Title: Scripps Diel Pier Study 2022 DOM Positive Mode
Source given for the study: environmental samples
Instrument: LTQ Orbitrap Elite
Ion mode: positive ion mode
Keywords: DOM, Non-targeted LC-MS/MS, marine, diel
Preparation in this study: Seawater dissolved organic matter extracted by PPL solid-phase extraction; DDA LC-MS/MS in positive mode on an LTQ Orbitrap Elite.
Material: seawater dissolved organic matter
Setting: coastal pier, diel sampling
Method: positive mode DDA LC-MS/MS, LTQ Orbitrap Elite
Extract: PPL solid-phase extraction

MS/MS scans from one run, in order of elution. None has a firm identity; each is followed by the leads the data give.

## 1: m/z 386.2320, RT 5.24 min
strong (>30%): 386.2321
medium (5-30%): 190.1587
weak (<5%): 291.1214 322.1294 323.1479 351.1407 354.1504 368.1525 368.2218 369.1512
Best ion formula, uncertain: C23H32NO4+.

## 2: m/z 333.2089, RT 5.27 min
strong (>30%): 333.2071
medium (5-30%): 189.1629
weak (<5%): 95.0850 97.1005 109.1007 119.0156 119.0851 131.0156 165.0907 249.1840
Tentative formulas, best first: C17H33O4S+ 0.87; C20H30ClN2+ 0.13. If right, neutral C17H32O4S, [M+H]+. Under C17H33O4S+: fragments: 249.1840 C16H25O2+, 189.1629 C14H21+, 165.0907 C10H13O2+, 131.0156 C5H7O2S+, 119.0851 C9H11+, 119.0156 C4H7O2S+, 109.1007 C8H13+, 97.1005 C7H13+, 95.0850 C7H11+.

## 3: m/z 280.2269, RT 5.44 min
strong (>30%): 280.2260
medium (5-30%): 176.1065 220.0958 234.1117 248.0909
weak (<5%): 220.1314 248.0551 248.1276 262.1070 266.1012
Best ion formula, uncertain: C17H30NO2+. The call may need more than this one scan.

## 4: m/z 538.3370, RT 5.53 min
strong (>30%): 538.3372 [precursor]
medium (5-30%): 110.0959 [C7H12N+] 450.3197 [C26H44NO5+ (C3H4O3 lost)] 520.3250 [C29H46NO7+ (H2O lost)]
weak (<5%): 50.0354 180.1378 [C11H18NO+] 198.1492 432.2101 432.3114 502.3141 [C29H44NO6+ (2 H2O lost)]
[M+H]+ of C29H47NO8; best candidate, uncertain: Sabadine, CC(=O)OC1CCC2(C)C(CCC3C2CC2(O)C4CN5CC(C)CCC5C(C)(O)C4(O)C(O)CC32O)C1O. Class: Steroids and steroid derivatives.
Chance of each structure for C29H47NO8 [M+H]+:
  Sabadine, CC(=O)OC1CCC2(C)C(CCC3C2CC2(O)C4CN5CC(C)CCC5C(C)(O)C4(O)C(O)CC32O)C1O 0.50
  not listed 0.50

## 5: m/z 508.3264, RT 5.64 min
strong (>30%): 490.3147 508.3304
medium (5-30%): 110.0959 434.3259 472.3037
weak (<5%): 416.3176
Precursor loses H2O to 490.3147, 2 H2O to 472.3037, C2H2O3 to 434.3259. Tentative formulas, best first: C28H46NO7+ 0.94. If right, neutral C28H45NO7, [M+H]+. Under C28H46NO7+: fragment formulas: 490.3147 C28H44NO6+, 472.3037 C28H42NO5+, 434.3259 C26H44NO4+, 110.0959 C7H12N+.

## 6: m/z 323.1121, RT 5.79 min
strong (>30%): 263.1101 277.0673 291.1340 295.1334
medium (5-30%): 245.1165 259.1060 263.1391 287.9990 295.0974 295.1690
Best ion formula, uncertain: C16H19O7+. The call may need more than this one scan.

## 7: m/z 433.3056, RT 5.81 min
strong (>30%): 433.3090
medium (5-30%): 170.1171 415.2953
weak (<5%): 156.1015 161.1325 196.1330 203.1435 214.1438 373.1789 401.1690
Precursor loses H2O to 415.2953. Tentative formulas, best first: C25H41N2O4+ 0.94. If right, neutral C25H40N2O4, [M+H]+. Under C25H41N2O4+: fragments: 415.2953 C25H39N2O3+, 214.1438 C11H20NO3+, 196.1330 C11H18NO2+, 170.1171 C9H16NO2+, 161.1325 C12H17+, 156.1015 C8H14NO2+.

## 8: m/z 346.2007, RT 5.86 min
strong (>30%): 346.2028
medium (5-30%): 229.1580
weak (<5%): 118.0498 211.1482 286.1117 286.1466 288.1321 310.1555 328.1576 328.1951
Tentative formulas, best first: C20H28NO4+ 0.60. Under C20H28NO4+: assigned ions: 229.1580 C16H21O+, 211.1482 C16H19+, 118.0498 C4H8NO3+.

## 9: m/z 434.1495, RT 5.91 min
strong (>30%): 398.1715 [C20H29ClNO5+ (HCl lost)] 434.1505 [precursor]
medium (5-30%): 126.0915 [C7H12NO+] 166.1232 216.1753 223.0528 322.1554 [C18H25ClNO2+] 340.1692 358.1313 [C18H26Cl2NO2+ (C2H4O3 lost)] 380.1606 [C20H27ClNO4+ (H3ClO lost)]
Best ion formula, uncertain: C20H30Cl2NO5+.

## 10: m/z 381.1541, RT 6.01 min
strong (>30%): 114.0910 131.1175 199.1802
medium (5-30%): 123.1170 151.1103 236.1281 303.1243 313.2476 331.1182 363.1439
Precursor loses H2O to 363.1439. Small ions: 131.1175 C6H15N2O+, 123.1170 C9H15+, 114.0910 C6H12NO+.

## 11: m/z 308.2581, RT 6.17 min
strong (>30%): 240.1954 [C14H26NO2+ (C5H8 lost)] 308.2581 [precursor]
medium (5-30%): 69.0696 [C5H9+] 104.0700 [C4H10NO2+] 116.0704 [C5H10NO2+] 170.1175 [C9H16NO2+] 172.1331 [C9H18NO2+] 184.1328 [C10H18NO2+] 238.1795 [C14H24NO2+ (C5H10 lost)] 248.1289
Best ion formula, uncertain: C19H34NO2+.

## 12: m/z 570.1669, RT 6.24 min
strong (>30%): 196.1328 [C11H18NO2+]
medium (5-30%): 136.1115 510.2289 552.3656
weak (<5%): 58.9136 78.0548 94.9740 97.1093 174.1660 199.0546
Composition C21H32NO17+; not identified further. Class: Carboxylic acids and derivatives. This scan alone may not settle the call.

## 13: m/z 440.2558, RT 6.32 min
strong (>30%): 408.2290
Precursor loses CH4O to 408.2290. Tentative formulas, best first: C23H39NO5P+ 0.60. If right, neutral C23H38NO5P, [M+H]+.

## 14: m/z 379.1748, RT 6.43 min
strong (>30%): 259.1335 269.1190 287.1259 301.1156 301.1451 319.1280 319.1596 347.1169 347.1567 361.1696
Likely formula C20H26O7 ([M+H]+, ion C20H27O7+).

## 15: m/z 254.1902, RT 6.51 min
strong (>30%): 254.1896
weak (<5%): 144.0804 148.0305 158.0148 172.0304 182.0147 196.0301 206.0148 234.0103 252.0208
Probably not a sample metabolite as such: calcium adduct ion, CaC12H28N3+.

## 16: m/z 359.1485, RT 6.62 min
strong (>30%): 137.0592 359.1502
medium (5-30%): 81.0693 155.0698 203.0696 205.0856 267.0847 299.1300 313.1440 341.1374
Precursor loses H2O to 341.1374. Small ions: 155.0698 C8H11O3+, 81.0693 C6H9+.

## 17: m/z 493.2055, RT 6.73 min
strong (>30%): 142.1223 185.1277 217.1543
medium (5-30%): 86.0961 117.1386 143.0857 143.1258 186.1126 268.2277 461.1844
Small ions: 142.1223 C8H16NO+, 117.1386 C6H17N2+, 86.0961 C5H12N+. Possible markers: 86.0961 (leucine or isoleucine immonium).

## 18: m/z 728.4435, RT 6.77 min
strong (>30%): 89.0592 [C4H9O2+] 121.0643 [C8H9O+] 133.0855 [C6H13O3+] 165.0907 [C10H13O2+]
medium (5-30%): 87.0436 [C4H7O2+] 93.0698 [C7H9+] 139.0754 [C8H11O2+] 147.0804 [C10H11O+] 177.1127 209.1178
[M+NH4]+ of C34H62O15; best candidate, uncertain: OCCOCCOCCOCCOCCOCCOCCOCCOCCOCCOCCOCCOCCOCCOc1ccccc1. Class: Phenol ethers.
Chance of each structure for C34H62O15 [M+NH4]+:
  OCCOCCOCCOCCOCCOCCOCCOCCOCCOCCOCCOCCOCCOCCOc1ccccc1 0.62
  not listed 0.38

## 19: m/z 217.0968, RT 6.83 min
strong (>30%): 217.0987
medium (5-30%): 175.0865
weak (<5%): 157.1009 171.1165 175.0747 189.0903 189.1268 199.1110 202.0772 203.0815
Precursor loses C2H2O to 175.0865. Tentative formulas, best first: C12H13N2O2+ 0.67. Under C12H13N2O2+: assigned ions: 203.0815 C11H11N2O2+, 175.0865 C10H11N2O+, 175.0747 C11H11O2+.

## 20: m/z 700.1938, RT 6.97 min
strong (>30%): 103.0385 [C4H7O3+] 113.0228 [C5H5O3+]
medium (5-30%): 85.0279 [C4H5O2+] 131.0334 [C5H7O4+] 149.0440 [C5H9O5+] 163.0597 [C6H11O5+] 243.0494 [C10H11O7+]
Likely formula C26H34O21 ([M+NH4]+, ion C26H38NO21+). Class: Carboxylic acids and derivatives.

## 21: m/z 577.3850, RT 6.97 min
strong (>30%): 577.3835 [precursor]
medium (5-30%): 559.3731 [C32H51N2O6+ (H2O lost)]
weak (<5%): 170.1537 [C10H20NO+] 437.2992 [C24H41N2O5+] 461.3365 [C27H45N2O4+] 541.3637 [C32H49N2O5+ (2 H2O lost)]
Best ion formula, uncertain: C32H53N2O7+.

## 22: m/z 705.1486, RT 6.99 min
strong (>30%): 301.0520 [C10H14NaO9+] 427.0836 [C16H20NaO12+] 431.0784 [C15H20NaO13+] 557.1097 [C21H26NaO16+] 561.1043 [C20H26NaO17+] 705.1461 [precursor]
medium (5-30%): 283.0417 [C10H12NaO8+] 297.0575 [C11H14NaO8+] 428.0871 558.1135
Best ion formula, uncertain: C26H34NaO21+.

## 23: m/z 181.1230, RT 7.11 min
strong (>30%): 181.1219 [precursor]
medium (5-30%): 135.1166 [C10H15+ (CH2O2 lost)] 163.1116 [C11H15O+ (H2O lost)]
weak (<5%): 95.0852 [C7H11+ (C4H6O2 lost)] 107.0852 [C8H11+ (C3H6O2 lost)] 121.0645 [C8H9O+ (C3H8O lost)] 121.1008 [C9H13+ (C2H4O2 lost)] 139.0751 [C8H11O2+ (C3H6 lost)] 145.1011 [C11H13+ (2 H2O lost)] 166.0776
[M+H]+ of C11H16O2, probably Dihydroactinidiolide, CC1(C)CCCC2(C)OC(=O)C=C12. Class: Benzofurans.
Chance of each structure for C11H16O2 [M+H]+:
  Dihydroactinidiolide, CC1(C)CCCC2(C)OC(=O)C=C12 0.82
  not listed 0.18

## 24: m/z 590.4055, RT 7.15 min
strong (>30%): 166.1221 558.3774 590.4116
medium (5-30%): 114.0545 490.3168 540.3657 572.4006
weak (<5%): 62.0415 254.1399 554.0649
Precursor loses CH4O to 558.3774. Small ions: 166.1221 C10H16NO+, 114.0545 C5H8NO2+.

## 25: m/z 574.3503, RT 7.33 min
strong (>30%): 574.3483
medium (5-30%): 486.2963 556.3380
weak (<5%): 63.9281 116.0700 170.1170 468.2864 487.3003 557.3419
Precursor loses H2O to 556.3380. Small ions: 170.1170 C9H16NO2+, 116.0700 C5H10NO2+.

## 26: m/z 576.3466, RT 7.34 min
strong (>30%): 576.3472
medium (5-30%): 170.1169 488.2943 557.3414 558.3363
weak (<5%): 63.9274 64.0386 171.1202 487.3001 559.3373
Precursor loses H2O to 558.3363. Small ions: 170.1169 C9H16NO2+.

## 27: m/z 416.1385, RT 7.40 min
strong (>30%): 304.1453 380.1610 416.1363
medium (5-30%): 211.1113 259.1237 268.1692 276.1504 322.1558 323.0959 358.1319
Precursor loses HCl to 380.1610. Tentative formulas, best first: C20H28Cl2NO4+ 0.10.

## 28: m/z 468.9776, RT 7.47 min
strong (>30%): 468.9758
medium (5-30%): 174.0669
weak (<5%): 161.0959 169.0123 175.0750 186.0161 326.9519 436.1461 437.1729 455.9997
Not annotated.

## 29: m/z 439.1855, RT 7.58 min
strong (>30%): 365.1483 [C21H21N2O4+ (C3H6O2 lost)] 397.1743 [C22H25N2O5+ (C2H2O lost)]
medium (5-30%): 243.1128 [C14H15N2O2+] 323.1381 [C19H19N2O3+] 337.1544 [C20H21N2O3+] 361.1524 [C22H21N2O3+ (C2H6O3 lost)] 379.1594 389.1429 407.1584 [C23H23N2O5+ (CH4O lost)] 421.1687
Likely formula C24H26N2O6 ([M+H]+, ion C24H27N2O6+).

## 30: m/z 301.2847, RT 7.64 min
strong (>30%): 240.2317 [C15H30NO+ (C2H7NO lost)]
medium (5-30%): 301.2838 [precursor]
weak (<5%): 241.1217
Likely formula C17H36N2O2 ([M+H]+, ion C17H37N2O2+).
Chance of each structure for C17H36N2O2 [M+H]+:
  lauramidopropyl dimethylamine oxide, CCCCCCCCCCCC(=O)NCCC[N+](C)(C)[O-] 0.49
  not listed 0.51
